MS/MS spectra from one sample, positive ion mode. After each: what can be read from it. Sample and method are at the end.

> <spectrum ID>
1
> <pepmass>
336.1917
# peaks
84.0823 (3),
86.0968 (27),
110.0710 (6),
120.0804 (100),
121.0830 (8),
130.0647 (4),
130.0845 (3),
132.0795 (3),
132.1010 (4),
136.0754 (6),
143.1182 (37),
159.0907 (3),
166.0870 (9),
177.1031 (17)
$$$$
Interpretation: [M+H]+ of C17H25N3O4; a weak lead is Gly-Leu-Phe, CC(C)CC(NC(=O)CN)C(=O)NC(Cc1ccccc1)C(=O)O or something close to it. Observed at 3.7 min.
Assigned peaks: 177.1031: C10H13N2O+; 166.0870: C9H12NO2+; 143.1182: C7H15N2O+; 136.0754: C8H10NO+; 130.0647: C9H8N+; 110.0710: C5H8N3+; 86.0968: C5H12N+
Chance of each structure for C17H25N3O4 [M+H]+: Gly-Leu-Phe, CC(C)CC(NC(=O)CN)C(=O)NC(Cc1ccccc1)C(=O)O 29%; Gly-Phe-Leu, CC(C)CC(NC(=O)C(Cc1ccccc1)NC(=O)CN)C(=O)O 5%; Gly-Phe-Ile, CCC(C)C(NC(=O)C(Cc1ccccc1)NC(=O)CN)C(=O)O 5%; Gly-Ile-Phe, CCC(C)C(NC(=O)CN)C(=O)NC(Cc1ccccc1)C(=O)O 5%; other 56%

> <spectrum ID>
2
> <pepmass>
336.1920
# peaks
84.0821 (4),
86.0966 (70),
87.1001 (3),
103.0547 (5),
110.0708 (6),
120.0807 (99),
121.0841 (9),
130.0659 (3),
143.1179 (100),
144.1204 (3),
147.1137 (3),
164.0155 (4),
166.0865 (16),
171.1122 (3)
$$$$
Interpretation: [M+H]+ of C17H25N3O4; a weak lead is Gly-Leu-Phe, CC(C)CC(NC(=O)CN)C(=O)NC(Cc1ccccc1)C(=O)O or something close to it. Observed at 3.7 min.
Assigned peaks: 166.0865: C9H12NO2+; 143.1179: C7H15N2O+; 110.0708: C5H8N3+; 103.0547: C8H7+; 86.0966: C5H12N+
Chance of each structure for C17H25N3O4 [M+H]+: Gly-Leu-Phe, CC(C)CC(NC(=O)CN)C(=O)NC(Cc1ccccc1)C(=O)O 29%; Gly-Phe-Leu, CC(C)CC(NC(=O)C(Cc1ccccc1)NC(=O)CN)C(=O)O 5%; Gly-Phe-Ile, CCC(C)C(NC(=O)C(Cc1ccccc1)NC(=O)CN)C(=O)O 5%; Gly-Ile-Phe, CCC(C)C(NC(=O)CN)C(=O)NC(Cc1ccccc1)C(=O)O 5%; other 56%

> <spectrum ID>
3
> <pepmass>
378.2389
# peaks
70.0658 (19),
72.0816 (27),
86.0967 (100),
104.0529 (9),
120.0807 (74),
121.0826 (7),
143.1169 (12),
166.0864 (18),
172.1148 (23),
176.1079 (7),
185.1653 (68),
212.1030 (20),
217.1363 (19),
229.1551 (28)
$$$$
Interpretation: [M+H]+ of C20H31N3O4; a weak lead is Val-Ile-Phe, CCC(C)C(NC(=O)C(N)C(C)C)C(=O)NC(Cc1ccccc1)C(=O)O or something close to it. Likely class: Polypeptides. Observed at 3.7 min.
Assigned peaks: 229.1551: C11H21N2O3+; 212.1030: C9H14N3O3+; 185.1653: C10H21N2O+; 166.0864: C9H12NO2+; 143.1169: C7H15N2O+; 86.0967: C5H12N+; 72.0816: C4H10N+; 70.0658: C4H8N+
Chance of each structure for C20H31N3O4 [M+H]+: Val-Leu-Phe, CC(C)CC(NC(=O)C(N)C(C)C)C(=O)NC(Cc1ccccc1)C(=O)O 19%; Val-Ile-Phe, CCC(C)C(NC(=O)C(N)C(C)C)C(=O)NC(Cc1ccccc1)C(=O)O 8%; other 73%

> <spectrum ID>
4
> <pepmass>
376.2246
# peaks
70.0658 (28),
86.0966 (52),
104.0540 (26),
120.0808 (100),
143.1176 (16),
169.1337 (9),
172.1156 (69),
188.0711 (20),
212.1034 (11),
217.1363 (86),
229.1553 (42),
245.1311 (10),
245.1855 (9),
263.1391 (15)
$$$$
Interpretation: Fragments with one fitting formula: 169.1337 C9H17N2O+, 143.1176 C7H15N2O+, 86.0966 C5H12N+, 70.0658 C4H8N+. No formula scored well. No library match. Observed at 3.7 min.

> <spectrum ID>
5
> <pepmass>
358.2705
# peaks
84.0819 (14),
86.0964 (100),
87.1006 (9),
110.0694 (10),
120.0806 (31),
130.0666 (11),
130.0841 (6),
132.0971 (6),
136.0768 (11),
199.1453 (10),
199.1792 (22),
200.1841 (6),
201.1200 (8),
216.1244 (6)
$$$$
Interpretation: Ion C18H36N3O4+, likely [M+H]+ of C18H35N3O4; structure open. A better scan would help confirm this. Observed at 3.7 min.
Assigned peaks: 86.0964: C5H12N+
Chance of each structure for C18H35N3O4 [M+H]+: Leu-leu-leu, CC(C)CC(N)C(=O)NC(CC(C)C)C(=O)NC(CC(C)C)C(=O)O 13%; Ile-Ile-Ile, CCC(C)C(N)C(=O)NC(C(=O)NC(C(=O)O)C(C)CC)C(C)CC 3%; other 84%

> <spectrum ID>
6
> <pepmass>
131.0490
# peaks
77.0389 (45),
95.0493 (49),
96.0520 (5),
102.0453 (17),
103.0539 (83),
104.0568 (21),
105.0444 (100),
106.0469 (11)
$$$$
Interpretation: Tentative composition C9H7O+. May be an in-source fragment. Observed at 3.8 min.

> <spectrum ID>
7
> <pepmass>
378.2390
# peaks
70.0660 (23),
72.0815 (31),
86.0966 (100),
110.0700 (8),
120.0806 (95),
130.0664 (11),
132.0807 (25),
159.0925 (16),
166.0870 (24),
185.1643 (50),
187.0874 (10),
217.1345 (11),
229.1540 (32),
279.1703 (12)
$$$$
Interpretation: [M+H]+ of C20H31N3O4; a weak lead is Val-Ile-Phe, CCC(C)C(NC(=O)C(N)C(C)C)C(=O)NC(Cc1ccccc1)C(=O)O or something close to it. Likely class: Polypeptides. Observed at 3.8 min.
Assigned peaks: 279.1703: C15H23N2O3+ loss of C5H9NO; 229.1540: C11H21N2O3+; 187.0874: C11H11N2O+; 185.1643: C10H21N2O+; 166.0870: C9H12NO2+; 159.0925: C10H11N2+; 132.0807: C9H10N+; 86.0966: C5H12N+; 72.0815: C4H10N+; 70.0660: C4H8N+
Chance of each structure for C20H31N3O4 [M+H]+: Val-Leu-Phe, CC(C)CC(NC(=O)C(N)C(C)C)C(=O)NC(Cc1ccccc1)C(=O)O 19%; Val-Ile-Phe, CCC(C)C(NC(=O)C(N)C(C)C)C(=O)NC(Cc1ccccc1)C(=O)O 8%; other 73%

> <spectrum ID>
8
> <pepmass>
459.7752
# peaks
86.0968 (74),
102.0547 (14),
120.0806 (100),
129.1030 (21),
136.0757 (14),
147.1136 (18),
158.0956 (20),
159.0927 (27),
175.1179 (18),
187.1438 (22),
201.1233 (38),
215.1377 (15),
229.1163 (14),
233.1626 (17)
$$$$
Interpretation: Fragments with one fitting formula: 158.0956 C11H12N+, 136.0757 C8H10NO+, 102.0547 C4H8NO2+, 86.0968 C5H12N+. No formula scored well. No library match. Observed at 3.8 min.

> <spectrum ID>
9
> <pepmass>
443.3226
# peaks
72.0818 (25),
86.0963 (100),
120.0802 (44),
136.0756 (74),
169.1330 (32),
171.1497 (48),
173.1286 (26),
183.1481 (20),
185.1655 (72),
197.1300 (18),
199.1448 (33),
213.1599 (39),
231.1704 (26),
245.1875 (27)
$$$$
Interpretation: Tentative composition C22H43N4O5+. Observed at 3.9 min.
Assigned peaks: 231.1704: C11H23N2O3+; 213.1599: C11H21N2O2+; 199.1448: C10H19N2O2+; 185.1655: C10H21N2O+; 173.1286: C8H17N2O2+; 171.1497: C9H19N2O+; 169.1330: C9H17N2O+; 136.0756: C8H10NO+; 86.0963: C5H12N+

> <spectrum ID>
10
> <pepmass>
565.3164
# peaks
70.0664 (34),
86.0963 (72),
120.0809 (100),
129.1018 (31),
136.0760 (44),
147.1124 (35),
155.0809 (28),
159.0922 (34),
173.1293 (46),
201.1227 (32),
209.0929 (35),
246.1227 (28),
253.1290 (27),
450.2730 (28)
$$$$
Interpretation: Fragments with one fitting formula: 159.0922 C10H11N2+, 147.1124 C6H15N2O2+, 136.0760 C8H10NO+, 86.0963 C5H12N+. No formula scored well. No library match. Observed at 3.9 min.

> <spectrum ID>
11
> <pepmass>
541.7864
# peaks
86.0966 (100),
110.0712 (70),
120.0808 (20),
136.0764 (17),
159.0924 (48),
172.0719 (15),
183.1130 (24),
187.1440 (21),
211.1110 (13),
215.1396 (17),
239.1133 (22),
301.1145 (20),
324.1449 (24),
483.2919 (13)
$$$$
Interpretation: Fragments with one fitting formula: 136.0764 C8H10NO+, 110.0712 C5H8N3+, 86.0966 C5H12N+. No formula scored well. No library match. Observed at 3.9 min.

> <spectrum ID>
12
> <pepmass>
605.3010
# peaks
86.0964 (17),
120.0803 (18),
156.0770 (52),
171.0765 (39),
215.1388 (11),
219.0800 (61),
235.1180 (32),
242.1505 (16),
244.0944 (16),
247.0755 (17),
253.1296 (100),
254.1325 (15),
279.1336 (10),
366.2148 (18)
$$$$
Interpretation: Fragments with one fitting formula: 171.0765 C7H11N2O3+, 86.0964 C5H12N+. No formula scored well. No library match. Observed at 3.9 min.

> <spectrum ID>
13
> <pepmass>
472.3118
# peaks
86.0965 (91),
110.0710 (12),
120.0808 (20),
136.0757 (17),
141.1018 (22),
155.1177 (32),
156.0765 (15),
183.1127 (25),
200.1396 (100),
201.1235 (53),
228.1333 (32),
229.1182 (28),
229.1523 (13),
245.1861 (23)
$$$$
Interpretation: Ion C22H42N5O6+, likely [M+H]+ of C22H41N5O6; structure open. Observed at 3.9 min.
Assigned peaks: 245.1861: C12H25N2O3+; 229.1182: C10H17N2O4+; 228.1333: C10H18N3O3+; 201.1235: C9H17N2O3+; 200.1396: C9H18N3O2+; 183.1127: C9H15N2O2+; 156.0765: C6H10N3O2+; 155.1177: C8H15N2O+; 141.1018: C7H13N2O+; 136.0757: C8H10NO+; 110.0710: C5H8N3+; 86.0965: C5H12N+

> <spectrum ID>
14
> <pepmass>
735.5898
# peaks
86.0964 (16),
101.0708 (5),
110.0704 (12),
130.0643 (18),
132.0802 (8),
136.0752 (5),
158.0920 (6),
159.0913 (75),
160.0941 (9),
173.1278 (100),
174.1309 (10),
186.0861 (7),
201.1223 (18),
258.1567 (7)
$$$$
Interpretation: Fragments with one fitting formula: 159.0913 C10H11N2+, 158.0920 C6H12N3O2+, 132.0802 C9H10N+, 86.0964 C5H12N+. No formula scored well. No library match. Observed at 3.9 min.

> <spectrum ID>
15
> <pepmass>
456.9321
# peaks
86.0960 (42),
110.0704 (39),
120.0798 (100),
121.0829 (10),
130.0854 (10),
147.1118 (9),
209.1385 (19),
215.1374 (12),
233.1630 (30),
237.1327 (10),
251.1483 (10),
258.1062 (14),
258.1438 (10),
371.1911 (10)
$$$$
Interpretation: Fragments with one fitting formula: 86.0960 C5H12N+. No formula scored well. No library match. Observed at 4.0 min.

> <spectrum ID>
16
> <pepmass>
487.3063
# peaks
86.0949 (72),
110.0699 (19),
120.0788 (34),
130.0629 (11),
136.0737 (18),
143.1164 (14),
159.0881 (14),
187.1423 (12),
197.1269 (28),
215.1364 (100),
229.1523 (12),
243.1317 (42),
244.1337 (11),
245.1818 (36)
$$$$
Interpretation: No formula scored well. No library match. Observed at 4.0 min.

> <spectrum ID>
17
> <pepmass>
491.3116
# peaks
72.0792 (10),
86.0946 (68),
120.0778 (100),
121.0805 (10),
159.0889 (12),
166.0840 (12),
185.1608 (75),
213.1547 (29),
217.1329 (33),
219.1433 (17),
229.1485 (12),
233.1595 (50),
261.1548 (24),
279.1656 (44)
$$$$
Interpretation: No formula scored well. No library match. Observed at 4.2 min.

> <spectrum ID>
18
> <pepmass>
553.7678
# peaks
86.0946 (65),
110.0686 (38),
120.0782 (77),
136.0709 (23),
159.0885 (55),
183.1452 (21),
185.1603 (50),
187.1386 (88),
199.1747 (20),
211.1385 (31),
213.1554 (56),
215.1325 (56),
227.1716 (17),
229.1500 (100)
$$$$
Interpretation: No formula scored well. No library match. Observed at 4.3 min.

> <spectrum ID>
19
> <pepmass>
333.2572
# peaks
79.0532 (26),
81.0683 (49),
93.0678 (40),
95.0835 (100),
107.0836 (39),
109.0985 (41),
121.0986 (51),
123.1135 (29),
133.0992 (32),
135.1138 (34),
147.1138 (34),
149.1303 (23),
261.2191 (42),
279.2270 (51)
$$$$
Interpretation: No formula scored well. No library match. Observed at 4.9 min.

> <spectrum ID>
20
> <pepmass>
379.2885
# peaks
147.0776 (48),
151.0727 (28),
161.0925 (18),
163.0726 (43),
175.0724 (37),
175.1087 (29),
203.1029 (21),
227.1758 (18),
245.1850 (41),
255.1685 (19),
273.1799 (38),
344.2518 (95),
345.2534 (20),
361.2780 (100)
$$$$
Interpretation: Mass differences fit H2O to 361.2780, H2O + NH3 to 344.2518. Fragments with one fitting formula: 161.0925 C6H13N2O3+. No formula scored well. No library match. Observed at 5.1 min.

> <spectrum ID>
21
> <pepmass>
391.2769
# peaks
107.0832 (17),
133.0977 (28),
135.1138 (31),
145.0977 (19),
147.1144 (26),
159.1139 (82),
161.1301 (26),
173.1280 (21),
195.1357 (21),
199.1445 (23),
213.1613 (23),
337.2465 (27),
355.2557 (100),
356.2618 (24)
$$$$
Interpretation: Mass differences fit 2 H2O to 355.2557. No formula scored well. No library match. Observed at 5.2 min.

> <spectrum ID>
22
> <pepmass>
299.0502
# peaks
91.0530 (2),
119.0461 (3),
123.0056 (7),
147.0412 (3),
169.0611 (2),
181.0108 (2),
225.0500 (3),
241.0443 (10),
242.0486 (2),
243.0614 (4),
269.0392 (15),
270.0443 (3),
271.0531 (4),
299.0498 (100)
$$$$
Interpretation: Mass differences fit CH2O to 269.0392, C2H2O3 to 225.0500. Fragments with one fitting formula: 169.0611 C7H9N2O3+. No formula scored well. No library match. Observed at 5.2 min.

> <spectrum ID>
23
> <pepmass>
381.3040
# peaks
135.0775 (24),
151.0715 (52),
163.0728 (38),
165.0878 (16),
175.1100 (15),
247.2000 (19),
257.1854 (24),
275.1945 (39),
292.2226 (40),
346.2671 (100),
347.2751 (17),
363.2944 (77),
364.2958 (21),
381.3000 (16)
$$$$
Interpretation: Mass differences fit H2O to 363.2944, H2O + NH3 to 346.2671. No formula scored well. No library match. Observed at 5.3 min.

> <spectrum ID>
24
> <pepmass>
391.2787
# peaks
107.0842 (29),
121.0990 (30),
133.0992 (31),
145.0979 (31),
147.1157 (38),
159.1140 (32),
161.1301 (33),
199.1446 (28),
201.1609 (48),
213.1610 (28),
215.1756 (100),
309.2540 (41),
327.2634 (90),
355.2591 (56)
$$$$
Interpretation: Mass differences fit CH2O2 + H2O to 327.2634. Candidate ion formulas, none certain: C19H39N2O6+ (37% of fragment height). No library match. Observed at 5.5 min.

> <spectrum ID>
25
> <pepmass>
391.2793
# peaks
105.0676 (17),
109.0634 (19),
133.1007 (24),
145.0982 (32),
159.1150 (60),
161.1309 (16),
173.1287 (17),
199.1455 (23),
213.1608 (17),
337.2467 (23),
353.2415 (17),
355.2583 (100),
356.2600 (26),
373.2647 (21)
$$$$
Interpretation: Mass differences fit 2 H2O to 355.2583, 3 H2O to 337.2467. Fragments with one fitting formula: 173.1287 C8H17N2O2+, 133.1007 C10H13+. No formula scored well. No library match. Observed at 5.7 min.

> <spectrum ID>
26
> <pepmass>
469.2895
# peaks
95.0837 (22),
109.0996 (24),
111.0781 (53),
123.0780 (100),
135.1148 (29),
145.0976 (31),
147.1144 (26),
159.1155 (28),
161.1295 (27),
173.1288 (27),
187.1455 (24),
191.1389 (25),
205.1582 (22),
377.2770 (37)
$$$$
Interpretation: No formula scored well. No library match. Observed at 5.7 min.

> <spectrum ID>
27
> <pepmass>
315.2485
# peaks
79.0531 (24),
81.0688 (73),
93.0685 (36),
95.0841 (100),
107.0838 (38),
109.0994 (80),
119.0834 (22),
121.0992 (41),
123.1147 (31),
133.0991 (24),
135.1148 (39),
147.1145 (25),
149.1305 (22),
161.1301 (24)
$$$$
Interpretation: No formula scored well. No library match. Observed at 5.8 min.

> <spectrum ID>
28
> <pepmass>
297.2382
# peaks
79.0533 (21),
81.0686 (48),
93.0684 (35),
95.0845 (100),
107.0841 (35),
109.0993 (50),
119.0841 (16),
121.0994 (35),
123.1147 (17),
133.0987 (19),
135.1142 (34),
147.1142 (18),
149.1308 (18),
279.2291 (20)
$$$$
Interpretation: No formula scored well. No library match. Observed at 5.8 min.

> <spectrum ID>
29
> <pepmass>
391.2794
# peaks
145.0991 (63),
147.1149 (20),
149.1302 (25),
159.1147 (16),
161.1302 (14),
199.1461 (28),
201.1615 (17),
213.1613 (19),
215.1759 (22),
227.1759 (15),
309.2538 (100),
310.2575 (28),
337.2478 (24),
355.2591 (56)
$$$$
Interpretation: Mass differences fit 2 H2O to 355.2591, 3 H2O to 337.2478. No formula scored well. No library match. Observed at 5.9 min.

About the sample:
Sample origin: Mus musculus
MS platform: maXis
Study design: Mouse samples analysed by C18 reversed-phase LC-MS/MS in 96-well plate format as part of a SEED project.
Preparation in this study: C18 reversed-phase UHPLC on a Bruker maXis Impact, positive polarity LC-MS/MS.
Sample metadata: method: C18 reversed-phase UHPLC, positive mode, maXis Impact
Project: SEED - select analysis files
Repository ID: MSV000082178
